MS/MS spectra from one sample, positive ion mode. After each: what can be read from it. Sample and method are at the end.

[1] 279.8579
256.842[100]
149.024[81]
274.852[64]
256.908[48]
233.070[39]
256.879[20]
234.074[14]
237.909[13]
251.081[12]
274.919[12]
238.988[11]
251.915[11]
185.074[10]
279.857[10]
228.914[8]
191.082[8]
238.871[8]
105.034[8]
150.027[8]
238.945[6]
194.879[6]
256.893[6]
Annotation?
Likely inorganic or metal-containing ion. Collision energy 15.

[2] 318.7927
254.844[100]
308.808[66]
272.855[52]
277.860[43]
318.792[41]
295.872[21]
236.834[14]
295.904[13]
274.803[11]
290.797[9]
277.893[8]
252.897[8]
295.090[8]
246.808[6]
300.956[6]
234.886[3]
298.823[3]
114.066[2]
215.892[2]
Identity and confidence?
Likely inorganic or metal-containing ion. Collision energy 15.

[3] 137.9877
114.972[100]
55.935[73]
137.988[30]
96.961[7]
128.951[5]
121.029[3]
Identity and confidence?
Likely inorganic or metal-containing ion. Collision energy 25.

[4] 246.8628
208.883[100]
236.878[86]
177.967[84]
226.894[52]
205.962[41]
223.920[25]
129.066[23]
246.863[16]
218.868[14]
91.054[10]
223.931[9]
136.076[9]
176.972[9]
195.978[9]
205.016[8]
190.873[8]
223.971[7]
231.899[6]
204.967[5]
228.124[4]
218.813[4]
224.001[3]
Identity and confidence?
Likely inorganic or metal-containing ion. Collision energy 15.

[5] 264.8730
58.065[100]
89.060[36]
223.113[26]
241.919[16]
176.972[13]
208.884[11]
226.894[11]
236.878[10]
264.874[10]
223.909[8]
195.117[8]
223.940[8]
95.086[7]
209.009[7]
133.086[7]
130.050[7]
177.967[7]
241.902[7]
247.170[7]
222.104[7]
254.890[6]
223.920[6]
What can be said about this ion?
Mass differences fit CO to 236.878. Fragments with one fitting formula: 58.065 C3H8N+. No confident formula. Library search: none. Collision energy 20.

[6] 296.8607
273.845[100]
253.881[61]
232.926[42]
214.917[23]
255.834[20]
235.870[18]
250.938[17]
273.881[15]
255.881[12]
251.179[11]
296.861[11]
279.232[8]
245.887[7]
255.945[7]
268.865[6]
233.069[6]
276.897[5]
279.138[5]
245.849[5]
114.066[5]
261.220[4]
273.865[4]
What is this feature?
Likely inorganic or metal-containing ion. Collision energy 20.

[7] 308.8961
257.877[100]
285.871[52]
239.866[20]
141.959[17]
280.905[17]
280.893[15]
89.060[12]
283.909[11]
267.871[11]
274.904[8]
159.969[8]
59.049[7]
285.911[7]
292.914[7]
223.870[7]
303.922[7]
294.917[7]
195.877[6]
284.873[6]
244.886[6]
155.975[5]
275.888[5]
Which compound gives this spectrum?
Likely inorganic or metal-containing ion. Collision energy 20.

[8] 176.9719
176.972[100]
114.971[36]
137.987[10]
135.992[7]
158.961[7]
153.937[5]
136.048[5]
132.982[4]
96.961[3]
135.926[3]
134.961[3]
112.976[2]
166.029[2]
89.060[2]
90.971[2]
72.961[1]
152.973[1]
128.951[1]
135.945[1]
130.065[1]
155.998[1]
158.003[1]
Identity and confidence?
Likely inorganic or metal-containing ion. Collision energy 10.

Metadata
Organism listed for the study: Homo sapiens
Dataset: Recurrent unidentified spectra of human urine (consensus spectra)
